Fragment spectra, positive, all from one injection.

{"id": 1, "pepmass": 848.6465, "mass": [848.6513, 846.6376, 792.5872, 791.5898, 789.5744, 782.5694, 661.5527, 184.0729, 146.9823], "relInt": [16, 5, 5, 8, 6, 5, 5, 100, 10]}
A weak lead: PC O-42:6, C50H90NO7P, [M+H]+. This scan alone may not settle the call. Estimated probability 0.65. Elutes at 10.2 min.
Peak assignments: 661.5527: C38H78O6P+; 792.5872: C46H83NO7P+; 848.6513: precursor

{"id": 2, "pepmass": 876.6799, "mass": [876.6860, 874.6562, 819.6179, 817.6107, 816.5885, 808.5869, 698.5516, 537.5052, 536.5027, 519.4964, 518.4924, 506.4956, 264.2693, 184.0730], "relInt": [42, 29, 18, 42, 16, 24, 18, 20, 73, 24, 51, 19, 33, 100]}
A weak lead: PC O-44:6, C52H94NO7P, [M+H]+. This scan alone may not settle the call. Estimated probability 0.69. Elutes at 10.3 min.
Peak assignments: 518.4924: C34H64NO2+; 536.5027: C34H66NO3+; 817.6107: C49H86O7P+; 876.6860: precursor

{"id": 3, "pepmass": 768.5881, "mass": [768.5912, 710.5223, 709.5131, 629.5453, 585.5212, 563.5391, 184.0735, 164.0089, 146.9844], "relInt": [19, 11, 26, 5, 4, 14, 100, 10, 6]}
Ion formula probably C44H83NO7P+. This scan alone may not settle the call. Estimated probability 0.73. Elutes at 11.1 min.
Peak assignments: 146.9844: C4H4O4P+; 563.5391: C37H71O3+; 585.5212: C39H69O3+; 709.5131: C41H74O7P+; 710.5223: C41H75O7P+•; 768.5912: precursor

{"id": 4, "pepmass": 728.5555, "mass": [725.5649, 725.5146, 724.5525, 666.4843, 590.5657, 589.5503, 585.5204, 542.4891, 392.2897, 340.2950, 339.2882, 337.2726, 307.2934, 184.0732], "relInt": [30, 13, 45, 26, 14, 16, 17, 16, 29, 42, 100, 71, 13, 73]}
Ion formula probably C41H79NO7P+. Elutes at 11.0 min.

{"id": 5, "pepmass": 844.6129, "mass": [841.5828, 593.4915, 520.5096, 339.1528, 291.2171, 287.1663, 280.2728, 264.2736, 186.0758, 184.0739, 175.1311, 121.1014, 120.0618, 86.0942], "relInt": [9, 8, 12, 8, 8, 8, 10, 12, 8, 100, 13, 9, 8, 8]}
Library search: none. Formula: undetermined. Precursor loses C12H20O10 to 520.5096. By mass alone: 121.1014 C9H13+. Elutes at 10.6 min.

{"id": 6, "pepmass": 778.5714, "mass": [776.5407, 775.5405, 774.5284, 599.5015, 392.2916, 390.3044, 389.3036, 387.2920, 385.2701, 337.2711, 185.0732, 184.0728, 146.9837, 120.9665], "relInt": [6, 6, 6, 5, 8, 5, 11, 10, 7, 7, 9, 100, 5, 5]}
Ion formula probably C45H81NO7P+. Elutes at 10.4 min.
Peak assignments: 146.9837: C4H4O4P+; 385.2701: C18H42O6P+; 389.3036: C25H41O3+; 392.2916: C20H43NO4P+; 599.5015: C39H67O4+

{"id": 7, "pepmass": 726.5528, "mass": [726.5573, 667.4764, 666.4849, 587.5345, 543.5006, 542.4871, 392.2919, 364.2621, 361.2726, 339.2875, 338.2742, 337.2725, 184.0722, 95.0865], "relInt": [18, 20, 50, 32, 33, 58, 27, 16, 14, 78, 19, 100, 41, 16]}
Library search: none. Formula: undetermined. Elutes at 10.2 min.

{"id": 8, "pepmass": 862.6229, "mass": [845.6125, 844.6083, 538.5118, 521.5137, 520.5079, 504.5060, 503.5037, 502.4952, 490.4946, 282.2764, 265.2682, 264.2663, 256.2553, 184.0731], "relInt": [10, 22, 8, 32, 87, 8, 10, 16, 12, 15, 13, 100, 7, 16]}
Composition C46H88NO13+; not identified further. This scan alone may not settle the call. Elutes at 10.5 min.

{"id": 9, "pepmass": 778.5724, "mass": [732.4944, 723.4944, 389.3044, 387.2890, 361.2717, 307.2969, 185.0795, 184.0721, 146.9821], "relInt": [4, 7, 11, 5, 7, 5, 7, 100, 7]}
C45H81NO7P+; most likely C45H80NO7P as [M+H]+. No structure assigned. Estimated probability 0.72. Elutes at 10.5 min.
Peak assignments: 185.0795: C9H13O4+; 361.2717: C23H37O3+; 387.2890: C25H39O3+; 389.3044: C25H41O3+

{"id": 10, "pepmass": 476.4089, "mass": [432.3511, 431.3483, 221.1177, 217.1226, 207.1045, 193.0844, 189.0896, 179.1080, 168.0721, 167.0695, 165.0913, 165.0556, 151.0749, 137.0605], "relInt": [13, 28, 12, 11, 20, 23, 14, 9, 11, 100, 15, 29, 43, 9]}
Ion formula probably C30H54NO3+. This scan alone may not settle the call. Estimated probability 0.85. Elutes at 11.0 min.
Peak assignments: 151.0749: C9H11O2+; 165.0913: C10H13O2+; 167.0695: C9H11O3+; 217.1226: C14H17O2+; 221.1177: C13H17O3+

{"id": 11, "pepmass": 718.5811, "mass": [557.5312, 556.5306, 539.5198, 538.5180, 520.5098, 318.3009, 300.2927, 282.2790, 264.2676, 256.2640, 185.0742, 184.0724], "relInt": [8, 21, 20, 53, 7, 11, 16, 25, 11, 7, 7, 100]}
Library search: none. Formula: undetermined. Precursor loses C6H10O5 to 556.5306, C6H12O6 to 538.5180. Elutes at 10.5 min.

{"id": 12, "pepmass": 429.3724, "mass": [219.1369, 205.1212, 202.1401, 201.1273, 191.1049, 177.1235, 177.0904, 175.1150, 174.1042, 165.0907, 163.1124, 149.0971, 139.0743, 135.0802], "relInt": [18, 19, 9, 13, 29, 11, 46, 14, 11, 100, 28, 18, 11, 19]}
Composition C29H49O2+; not identified further. This scan alone may not settle the call. Estimated probability 0.97. Elutes at 10.8 min.
Peak assignments: 135.0802: C9H11O+; 139.0743: C8H11O2+; 163.1124: C11H15O+; 165.0907: C10H13O2+; 174.1042: C12H14O+•; 177.0904: C11H13O2+; 201.1273: C14H17O+; 205.1212: C13H17O2+; 219.1369: C14H19O2+

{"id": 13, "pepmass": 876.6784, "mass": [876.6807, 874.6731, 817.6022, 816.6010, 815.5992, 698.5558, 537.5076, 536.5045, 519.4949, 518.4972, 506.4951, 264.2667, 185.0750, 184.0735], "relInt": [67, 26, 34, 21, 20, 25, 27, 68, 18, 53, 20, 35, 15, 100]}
Ion formula probably C50H96NNaO7P+. Estimated probability 0.58. Elutes at 10.3 min.
Peak assignments: 264.2667: C16H35NNa+; 876.6807: precursor

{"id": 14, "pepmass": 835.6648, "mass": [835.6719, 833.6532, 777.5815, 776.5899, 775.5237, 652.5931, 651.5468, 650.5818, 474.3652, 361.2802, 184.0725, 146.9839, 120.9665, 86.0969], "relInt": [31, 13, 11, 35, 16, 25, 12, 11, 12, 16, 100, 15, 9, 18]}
A weak lead: SM 44:5;O2, C49H91N2O6P, [M+H]+. Estimated probability 0.58. Elutes at 10.3 min.
Peak assignments: 86.0969: C5H12N+; 146.9839: C4H4O4P+; 650.5818: C37H81NO5P+; 651.5468: C40H76O4P+; 835.6719: precursor

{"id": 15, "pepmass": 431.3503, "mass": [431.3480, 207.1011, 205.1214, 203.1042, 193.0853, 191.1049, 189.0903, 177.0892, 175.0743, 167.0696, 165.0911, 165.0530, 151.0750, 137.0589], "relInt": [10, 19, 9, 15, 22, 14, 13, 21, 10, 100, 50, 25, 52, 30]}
C28H47O3+; most likely C28H46O3 as [M+H]+. No structure assigned. Estimated probability 0.71. Elutes at 11.0 min.
Peak assignments: 137.0589: C8H9O2+; 151.0750: C9H11O2+; 165.0911: C10H13O2+; 167.0696: C9H11O3+; 175.0743: C11H11O2+; 189.0903: C12H13O2+; 193.0853: C11H13O3+; 205.1214: C13H17O2+; 207.1011: C12H15O3+; 431.3480: precursor
Possible structures for C28H46O3 [M+H]+ (probability): CC1=C(C)C2=C(CCC(C)(CCCC(C)CCCC(C)CCCC(C)C)O2)C(=O)C1=O (11%); CC(=CCC1=C(O)C(C)=C(C)C(=O)C1=O)CCCC(C)CCCC(C)CCCC(C)C (6%); Cc1c(O)cc2c(c1C)OC(C)(CCCC(C)CCCC(C)CCCC(C)C)CC2=O (5%); Cc1c(O)cc2c(c1C=O)OC(C)(CCCC(C)CCCC(C)CCCC(C)C)CC2 (3%); something else (75%)

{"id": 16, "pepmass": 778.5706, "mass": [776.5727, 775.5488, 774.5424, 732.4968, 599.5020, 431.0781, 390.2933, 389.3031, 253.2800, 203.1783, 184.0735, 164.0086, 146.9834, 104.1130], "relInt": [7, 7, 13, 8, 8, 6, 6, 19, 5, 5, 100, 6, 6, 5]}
C45H81NO7P+; most likely C45H80NO7P as [M+H]+. No structure assigned. Likely class: Glycerophospholipids. This scan alone may not settle the call. Estimated probability 0.76. Elutes at 11.1 min.
Peak assignments: 146.9834: C4H4O4P+; 203.1783: C15H23+; 389.3031: C25H41O3+; 599.5020: C39H67O4+

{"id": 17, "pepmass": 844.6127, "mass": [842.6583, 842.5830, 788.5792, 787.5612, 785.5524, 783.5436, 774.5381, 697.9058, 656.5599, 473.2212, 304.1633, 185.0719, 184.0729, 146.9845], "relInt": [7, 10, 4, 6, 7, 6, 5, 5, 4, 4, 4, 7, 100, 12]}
Ion formula probably C48H88NNaO7P+. Likely class: Glycerophospholipids. This scan alone may not settle the call. Estimated probability 0.84. Elutes at 10.3 min.
Peak assignments: 146.9845: C4H4O4P+; 304.1633: C12H28NNaO4P+; 774.5381: C43H78NNaO7P+; 787.5612: C45H81NaO7P+

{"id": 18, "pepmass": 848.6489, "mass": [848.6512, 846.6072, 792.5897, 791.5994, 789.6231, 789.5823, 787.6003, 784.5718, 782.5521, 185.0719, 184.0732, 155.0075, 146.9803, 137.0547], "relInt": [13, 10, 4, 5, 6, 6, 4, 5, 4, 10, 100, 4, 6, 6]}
A weak lead: PC O-42:6, C50H90NO7P, [M+H]+. This scan alone may not settle the call. Estimated probability 0.68. Elutes at 10.2 min.
Peak assignments: 787.6003: C48H84O6P+; 792.5897: C46H83NO7P+; 848.6512: precursor

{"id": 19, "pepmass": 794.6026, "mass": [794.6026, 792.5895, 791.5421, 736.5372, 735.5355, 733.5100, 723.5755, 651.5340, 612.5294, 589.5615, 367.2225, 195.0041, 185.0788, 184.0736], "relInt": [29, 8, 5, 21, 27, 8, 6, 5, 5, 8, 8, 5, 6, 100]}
C46H85NO7P+; most likely C46H84NO7P as [M+H]+. No structure assigned. Estimated probability 0.74. Elutes at 11.0 min.
Peak assignments: 195.0041: C5H8O6P+; 367.2225: C17H36O6P+; 651.5340: C43H71O4+; 736.5372: C43H77O7P+•; 794.6026: precursor

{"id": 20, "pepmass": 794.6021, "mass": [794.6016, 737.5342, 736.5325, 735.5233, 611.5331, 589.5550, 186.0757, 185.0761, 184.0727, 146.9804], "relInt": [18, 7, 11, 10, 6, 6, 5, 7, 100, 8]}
Likely the lipid PC O-38:5 (C46H84NO7P, [M+H]+). This scan alone may not settle the call. Estimated probability 0.71. Elutes at 10.5 min.
Peak assignments: 589.5550: C39H73O3+; 794.6016: precursor

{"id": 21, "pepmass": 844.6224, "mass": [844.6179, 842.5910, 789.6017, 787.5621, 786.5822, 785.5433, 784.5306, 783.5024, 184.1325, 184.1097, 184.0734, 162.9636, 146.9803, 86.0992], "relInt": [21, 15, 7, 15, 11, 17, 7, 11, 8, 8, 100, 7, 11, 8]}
A weak lead: PC 42:6, C50H88NO8P, [M+H-H2O]+. This scan alone may not settle the call. Estimated probability 0.69. Elutes at 10.4 min.
Peak assignments: 184.1097: C6H19NO3P+; 184.1325: C10H18NO2+; 785.5433: C47H78O7P+; 787.5621: C47H80O7P+; 844.6179: precursor

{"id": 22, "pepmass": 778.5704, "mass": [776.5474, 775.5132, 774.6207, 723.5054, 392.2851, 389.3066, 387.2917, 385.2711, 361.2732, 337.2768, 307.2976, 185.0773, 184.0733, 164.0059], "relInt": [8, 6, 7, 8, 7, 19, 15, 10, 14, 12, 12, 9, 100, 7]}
C45H81NO7P+; most likely C45H80NO7P as [M+H]+. No structure assigned. Likely class: Glycerophospholipids. Estimated probability 0.87. Elutes at 10.3 min.
Peak assignments: 337.2768: C24H35N+•; 361.2732: C23H37O3+; 385.2711: C18H42O6P+; 387.2917: C28H37N+•; 389.3066: C28H39N+•

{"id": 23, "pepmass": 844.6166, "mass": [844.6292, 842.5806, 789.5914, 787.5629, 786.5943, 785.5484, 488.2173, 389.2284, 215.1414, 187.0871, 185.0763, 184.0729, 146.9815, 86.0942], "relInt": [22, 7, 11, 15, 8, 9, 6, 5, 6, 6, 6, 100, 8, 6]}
Ion formula probably C48H88NNaO7P+. Likely class: Glycerophospholipids. This scan alone may not settle the call. Estimated probability 0.87. Elutes at 10.3 min.
Peak assignments: 146.9815: C2H5NaO4P+

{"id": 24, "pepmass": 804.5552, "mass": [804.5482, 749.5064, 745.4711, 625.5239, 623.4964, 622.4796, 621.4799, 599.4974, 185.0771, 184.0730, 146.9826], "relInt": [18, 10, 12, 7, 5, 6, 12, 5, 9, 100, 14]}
C46H79NO8P+; most likely C46H78NO8P as [M+H]+. No structure assigned. Likely class: Glycerophospholipids. Estimated probability 0.88. Elutes at 10.5 min.

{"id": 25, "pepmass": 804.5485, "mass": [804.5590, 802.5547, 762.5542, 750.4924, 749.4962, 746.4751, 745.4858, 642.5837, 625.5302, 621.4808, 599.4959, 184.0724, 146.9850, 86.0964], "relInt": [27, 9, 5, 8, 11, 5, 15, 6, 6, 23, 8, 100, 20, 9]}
Ion formula probably C44H80NNaO8P+. Likely class: Glycerophospholipids. Estimated probability 0.58. Elutes at 11.0 min.
Peak assignments: 86.0964: C5H12N+; 749.4962: C40H73NNaO8P+•; 804.5590: precursor

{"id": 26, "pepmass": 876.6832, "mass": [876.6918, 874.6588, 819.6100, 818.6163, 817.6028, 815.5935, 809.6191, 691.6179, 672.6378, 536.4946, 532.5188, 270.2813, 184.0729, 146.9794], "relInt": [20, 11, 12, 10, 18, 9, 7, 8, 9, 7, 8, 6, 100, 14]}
Likely the lipid PC O-44:6 (C52H94NO7P, [M+H]+). Estimated probability 0.74. Elutes at 10.2 min.
Peak assignments: 672.6378: C41H87NO3P+; 691.6179: C51H79+; 809.6191: C51H86O5P+; 819.6100: C48H86NO7P+•; 876.6918: precursor

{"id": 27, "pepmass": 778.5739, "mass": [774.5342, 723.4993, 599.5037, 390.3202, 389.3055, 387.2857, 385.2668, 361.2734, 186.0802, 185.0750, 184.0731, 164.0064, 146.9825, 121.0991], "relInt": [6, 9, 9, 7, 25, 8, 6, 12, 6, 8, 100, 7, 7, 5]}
C45H81NO7P+; most likely C45H80NO7P as [M+H]+. No structure assigned. Likely class: Glycerophospholipids. This scan alone may not settle the call. Estimated probability 0.90. Elutes at 10.2 min.
Peak assignments: 361.2734: C23H37O3+; 389.3055: C25H41O3+; 599.5037: C39H67O4+

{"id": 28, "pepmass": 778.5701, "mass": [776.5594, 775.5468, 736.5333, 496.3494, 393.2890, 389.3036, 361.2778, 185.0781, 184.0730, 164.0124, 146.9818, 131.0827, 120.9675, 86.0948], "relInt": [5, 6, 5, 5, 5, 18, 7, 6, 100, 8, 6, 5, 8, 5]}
C45H81NO7P+; most likely C45H80NO7P as [M+H]+. No structure assigned. Likely class: Glycerophospholipids. This scan alone may not settle the call. Estimated probability 0.83. Elutes at 10.8 min.
Peak assignments: 120.9675: C2H2O4P+; 389.3036: C25H41O3+

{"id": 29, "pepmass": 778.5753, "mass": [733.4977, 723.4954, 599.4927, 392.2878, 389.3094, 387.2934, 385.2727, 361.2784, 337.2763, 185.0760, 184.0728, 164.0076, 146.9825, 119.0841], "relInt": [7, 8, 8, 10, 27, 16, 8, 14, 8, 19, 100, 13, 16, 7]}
Ion formula probably C45H81NO7P+. This scan alone may not settle the call. Elutes at 10.2 min.

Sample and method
Sample origin: Homo sapiens
Acquired on: maXis
Material: sputum
Clinical group: cystic fibrosis
Extract: ethyl acetate and methanol
Method: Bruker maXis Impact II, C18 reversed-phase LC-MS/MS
Dataset: Longitudinal CF Sputum Samples
